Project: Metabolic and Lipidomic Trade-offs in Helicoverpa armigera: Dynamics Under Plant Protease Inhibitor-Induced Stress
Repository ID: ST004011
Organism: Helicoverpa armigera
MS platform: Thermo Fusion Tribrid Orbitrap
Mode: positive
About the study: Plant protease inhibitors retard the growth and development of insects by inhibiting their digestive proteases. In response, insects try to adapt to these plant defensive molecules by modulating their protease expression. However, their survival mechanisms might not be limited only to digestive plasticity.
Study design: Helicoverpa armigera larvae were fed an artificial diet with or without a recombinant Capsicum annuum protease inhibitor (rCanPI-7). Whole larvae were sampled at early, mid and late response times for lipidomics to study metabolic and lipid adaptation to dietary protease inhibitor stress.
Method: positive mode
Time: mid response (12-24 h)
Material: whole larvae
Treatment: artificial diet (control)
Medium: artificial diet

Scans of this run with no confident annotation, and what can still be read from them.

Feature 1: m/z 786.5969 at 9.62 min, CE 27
peak 81.0694 2; peak 86.0960 2; peak 95.0849 1; peak 107.0850 1; peak 109.1006 2; peak 121.1003 1; peak 124.9990 2; peak 149.1314 1; peak 184.0721 100 C5H15NO4P+; peak 185.0759 3; peak 186.0764 2; peak 263.2355 1; peak 407.0477 1; peak 597.4841 1; peak 599.5010 4; peak 600.5022 12 C35H71NO4P+; peak 601.5060 24; peak 601.5608 1; peak 786.5917 2 C44H85NO8P+ (precursor)
Assignment: Ion formula probably C44H85NO8P+. Confidence 0.65. The spectrum may be mixed.

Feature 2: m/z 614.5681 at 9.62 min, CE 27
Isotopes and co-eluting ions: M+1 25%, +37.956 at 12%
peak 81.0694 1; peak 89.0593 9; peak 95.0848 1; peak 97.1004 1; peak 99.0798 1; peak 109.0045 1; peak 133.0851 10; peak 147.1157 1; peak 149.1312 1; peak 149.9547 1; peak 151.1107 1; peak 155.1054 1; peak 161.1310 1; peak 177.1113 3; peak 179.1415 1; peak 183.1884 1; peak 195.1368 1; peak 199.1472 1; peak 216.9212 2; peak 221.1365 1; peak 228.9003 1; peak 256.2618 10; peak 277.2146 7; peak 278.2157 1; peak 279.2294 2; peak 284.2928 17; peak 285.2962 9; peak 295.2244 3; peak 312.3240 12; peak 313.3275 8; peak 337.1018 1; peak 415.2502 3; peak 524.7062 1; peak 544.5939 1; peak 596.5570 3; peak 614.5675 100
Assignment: Neutral losses: H2O to 596.5570. Fragments with one fitting formula: 97.1004 C7H13+, 89.0593 C4H9O2+. Often a marker: 89.0593 (polyethylene glycol unit); isomers are possible.

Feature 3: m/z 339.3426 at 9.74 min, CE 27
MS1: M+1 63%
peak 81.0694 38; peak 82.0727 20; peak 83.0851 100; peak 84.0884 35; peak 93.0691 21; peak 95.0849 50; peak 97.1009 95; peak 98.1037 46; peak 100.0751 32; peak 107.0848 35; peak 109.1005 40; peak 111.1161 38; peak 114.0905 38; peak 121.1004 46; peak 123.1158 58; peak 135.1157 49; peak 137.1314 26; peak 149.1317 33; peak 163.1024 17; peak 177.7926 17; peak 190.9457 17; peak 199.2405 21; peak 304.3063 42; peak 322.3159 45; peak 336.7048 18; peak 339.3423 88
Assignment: Tentatively the lipid FA 22:1 amide (C22H43NO, [M+H]+). The selected precursor is its M+1 isotope peak. Confidence 0.85.

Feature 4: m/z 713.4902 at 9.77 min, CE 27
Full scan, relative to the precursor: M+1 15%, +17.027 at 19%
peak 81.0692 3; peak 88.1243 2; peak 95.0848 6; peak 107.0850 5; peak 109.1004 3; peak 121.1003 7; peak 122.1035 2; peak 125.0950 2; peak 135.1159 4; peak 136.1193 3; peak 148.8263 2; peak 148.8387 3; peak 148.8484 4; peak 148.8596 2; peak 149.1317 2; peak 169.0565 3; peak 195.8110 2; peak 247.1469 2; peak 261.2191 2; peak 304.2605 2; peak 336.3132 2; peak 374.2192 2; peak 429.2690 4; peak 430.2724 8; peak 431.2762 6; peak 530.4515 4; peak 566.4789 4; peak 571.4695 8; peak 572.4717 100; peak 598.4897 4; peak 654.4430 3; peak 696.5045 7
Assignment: Lipid PE 34:4 (C39H70NO8P, [M+H]+); chains and positions are not fixed. The selected precursor is its M+1 isotope peak. Confidence 0.91.

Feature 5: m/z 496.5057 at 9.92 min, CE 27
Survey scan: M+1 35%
peak 89.0593 3; peak 133.0852 5; peak 177.1109 1; peak 184.0721 2; peak 212.2358 64 C14H30N+; peak 230.2463 12 C14H32NO+; peak 240.2303 1; peak 240.2669 22 C16H34N+; peak 255.2305 2; peak 258.2773 4 C16H36NO+; peak 268.2981 2; peak 283.1729 3; peak 283.2615 10 C18H35O2+; peak 311.2922 31 C20H39O2+; peak 407.1608 1; peak 496.5054 100 C32H66NO2+ (precursor)
Assignment: Ion formula probably C32H66NO2+. Class: Fatty Acyls. Confidence 0.82.

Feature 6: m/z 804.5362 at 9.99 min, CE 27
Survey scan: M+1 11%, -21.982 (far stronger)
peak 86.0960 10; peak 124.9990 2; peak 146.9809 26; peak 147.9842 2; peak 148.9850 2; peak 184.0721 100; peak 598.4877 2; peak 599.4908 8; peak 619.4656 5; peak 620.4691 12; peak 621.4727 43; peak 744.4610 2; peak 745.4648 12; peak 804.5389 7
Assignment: Neutral losses: C3H9N to 745.4648. Fragments with one fitting formula: 86.0960 C5H12N+.

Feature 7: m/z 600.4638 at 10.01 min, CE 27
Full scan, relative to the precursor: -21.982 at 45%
peak 81.0692 2 C6H9+; peak 89.0593 5 C4H9O2+; peak 93.0693 1 C7H9+; peak 95.0848 3 C7H11+; peak 99.0799 2 C6H11O+; peak 107.0846 1 C8H11+; peak 109.1002 2 C8H13+; peak 121.1001 2 C9H13+; peak 133.0851 5 C6H13O3+; peak 135.1158 2 C10H15+; peak 147.1158 1 C11H15+; peak 149.1313 3 C11H17+; peak 159.1154 2 C12H15+; peak 177.1105 2 C8H17O4+; peak 177.1263 2 C12H17O+; peak 195.1367 9 C12H19O2+; peak 203.1265 1 C10H19O4+; peak 227.1618 3 C13H23O3+; peak 259.2040 2 C18H27O+; peak 271.2246 1 C16H31O3+; peak 277.2143 12 C18H29O2+; peak 285.2404 2 C17H33O3+; peak 291.2306 2 C19H31O2+; peak 295.2243 5 C18H31O3+; peak 309.2404 6 C19H33O3+; peak 313.2715 6 C19H37O3+; peak 317.2066 3 C20H29O3+; peak 318.2100 3; peak 319.2225 8 C20H31O3+; peak 320.2260 7; peak 321.2378 4 C20H33O3+; peak 322.2411 2; peak 327.2513 3 C19H35O4+; peak 341.3032 2; peak 565.4782 9; peak 600.4636 100 C30H66NO10+ (precursor)
Assignment: [M+NH4]+ of C30H62O10; a weak lead is Polidocanol, CCCCCCCCCCCCOCCOCCOCCOCCOCCOCCOCCOCCOCCO or something close to it. Confidence 0.62.
Structure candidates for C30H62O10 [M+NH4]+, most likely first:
- 0.62 Polidocanol, CCCCCCCCCCCCOCCOCCOCCOCCOCCOCCOCCOCCOCCO
- 0.38 none of these

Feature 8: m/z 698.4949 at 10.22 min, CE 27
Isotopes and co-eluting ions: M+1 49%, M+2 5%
peak 91.0538 2; peak 111.0435 1; peak 119.0849 100 C9H11+; peak 129.0539 3; peak 133.0641 2; peak 135.0797 2; peak 413.3232 2; peak 515.4597 2; peak 639.4515 2; peak 681.4687 1
Assignment: C42H68NO7+; most likely C42H64O7 as [M+NH4]+. No structure assigned. Confidence 0.70.
Structure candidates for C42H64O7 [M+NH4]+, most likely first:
- 0.33 CCCCCCCCCCCCCCCCCC(=O)OCC(O)C1OC(c2ccc(C)c(C)c2)OC2COC(c3ccc(C)c(C)c3)OC21
- 0.67 none of these

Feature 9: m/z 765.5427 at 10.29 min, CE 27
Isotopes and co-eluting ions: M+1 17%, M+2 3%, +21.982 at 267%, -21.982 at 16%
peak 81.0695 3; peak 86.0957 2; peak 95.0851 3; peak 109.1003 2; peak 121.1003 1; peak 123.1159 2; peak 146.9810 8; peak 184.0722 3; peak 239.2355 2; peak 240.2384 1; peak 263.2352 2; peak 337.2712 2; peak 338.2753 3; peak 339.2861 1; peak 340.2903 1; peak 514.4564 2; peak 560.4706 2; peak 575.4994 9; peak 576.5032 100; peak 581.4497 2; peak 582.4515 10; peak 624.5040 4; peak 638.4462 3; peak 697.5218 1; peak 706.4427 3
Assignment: Ion formula C40H79NO10P+; adduct and structure open. Class: Glycerophospholipids. The selected precursor is its M+1 isotope peak. Confidence 0.94.

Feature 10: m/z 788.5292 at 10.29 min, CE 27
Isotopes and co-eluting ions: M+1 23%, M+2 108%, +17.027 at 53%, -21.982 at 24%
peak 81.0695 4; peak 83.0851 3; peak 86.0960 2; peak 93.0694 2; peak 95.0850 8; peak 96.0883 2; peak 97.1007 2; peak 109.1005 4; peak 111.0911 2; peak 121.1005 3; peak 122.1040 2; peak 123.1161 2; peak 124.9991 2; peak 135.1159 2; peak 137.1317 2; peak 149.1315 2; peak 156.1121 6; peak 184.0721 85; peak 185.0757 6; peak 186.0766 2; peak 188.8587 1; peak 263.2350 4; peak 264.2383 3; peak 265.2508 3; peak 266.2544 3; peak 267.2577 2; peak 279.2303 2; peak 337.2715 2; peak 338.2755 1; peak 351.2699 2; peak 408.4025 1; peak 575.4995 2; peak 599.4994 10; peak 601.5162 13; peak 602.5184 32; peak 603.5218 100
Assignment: Probably PS 36:3, C42H76NO10P, as [M+H]+. The selected precursor is its M+2 isotope peak. Confidence 0.73.

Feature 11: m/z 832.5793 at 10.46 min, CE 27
peak 86.0960 4; peak 124.9990 2; peak 184.0721 100 C5H15NO4P+
Assignment: Ion formula probably C44H83NO11P+. Class: Glycerophospholipids. Confidence 0.72.

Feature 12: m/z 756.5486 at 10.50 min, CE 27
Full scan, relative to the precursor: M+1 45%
peak 86.0960 3; peak 124.9992 2; peak 184.0722 100 C5H15NO4P+; peak 756.5490 1 C42H79NO8P+ (precursor)
Assignment: C42H79NO8P+; most likely C42H78NO8P as [M+H]+. No structure assigned. Class: Glycerophospholipids. Confidence 0.93.

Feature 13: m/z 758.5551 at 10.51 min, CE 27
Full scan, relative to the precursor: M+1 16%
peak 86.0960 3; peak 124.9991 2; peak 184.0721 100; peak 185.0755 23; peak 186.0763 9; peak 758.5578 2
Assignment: Formula candidates: C43H77NNaO8+, score 0.16.

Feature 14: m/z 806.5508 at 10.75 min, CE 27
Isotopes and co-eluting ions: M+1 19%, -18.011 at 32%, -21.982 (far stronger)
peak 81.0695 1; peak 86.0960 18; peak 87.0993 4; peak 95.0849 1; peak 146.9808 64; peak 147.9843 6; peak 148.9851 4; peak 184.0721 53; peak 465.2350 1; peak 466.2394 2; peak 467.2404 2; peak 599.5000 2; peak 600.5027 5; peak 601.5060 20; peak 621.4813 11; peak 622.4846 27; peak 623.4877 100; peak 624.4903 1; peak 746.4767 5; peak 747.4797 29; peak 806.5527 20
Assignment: Neutral losses: C3H9N to 747.4797. Fragments with one fitting formula: 86.0960 C5H12N+.

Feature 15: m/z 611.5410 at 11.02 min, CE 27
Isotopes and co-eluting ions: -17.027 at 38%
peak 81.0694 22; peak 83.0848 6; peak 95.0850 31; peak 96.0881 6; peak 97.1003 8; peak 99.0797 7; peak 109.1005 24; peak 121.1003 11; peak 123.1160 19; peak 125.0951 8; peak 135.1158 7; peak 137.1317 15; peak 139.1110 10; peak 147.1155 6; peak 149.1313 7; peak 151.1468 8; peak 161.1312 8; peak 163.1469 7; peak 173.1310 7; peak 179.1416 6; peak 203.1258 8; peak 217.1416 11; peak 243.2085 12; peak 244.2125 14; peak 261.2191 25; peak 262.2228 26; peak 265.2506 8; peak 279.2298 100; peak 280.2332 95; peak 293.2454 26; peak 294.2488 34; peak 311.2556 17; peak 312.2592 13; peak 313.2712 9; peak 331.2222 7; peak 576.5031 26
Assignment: Neutral losses: H2O + NH3 to 576.5031. Fragments with one fitting formula: 97.1003 C7H13+, 83.0848 C6H11+.

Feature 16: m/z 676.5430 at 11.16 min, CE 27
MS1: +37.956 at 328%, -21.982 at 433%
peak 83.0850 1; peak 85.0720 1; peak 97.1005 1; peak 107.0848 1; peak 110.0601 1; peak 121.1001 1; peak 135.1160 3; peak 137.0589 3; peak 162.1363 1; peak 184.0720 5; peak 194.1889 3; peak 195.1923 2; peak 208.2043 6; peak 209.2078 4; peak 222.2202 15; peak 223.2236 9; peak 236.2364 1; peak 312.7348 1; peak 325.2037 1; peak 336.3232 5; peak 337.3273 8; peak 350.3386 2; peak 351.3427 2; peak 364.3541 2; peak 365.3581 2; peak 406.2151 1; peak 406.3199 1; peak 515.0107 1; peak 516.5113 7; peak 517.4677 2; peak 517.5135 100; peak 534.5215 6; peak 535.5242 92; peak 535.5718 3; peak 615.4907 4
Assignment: Lipid PE-Cer 35:1;O2 (C37H75N2O6P, [M+H]+); chains and positions are not fixed. The selected precursor is its M+1 isotope peak. Confidence 0.90.
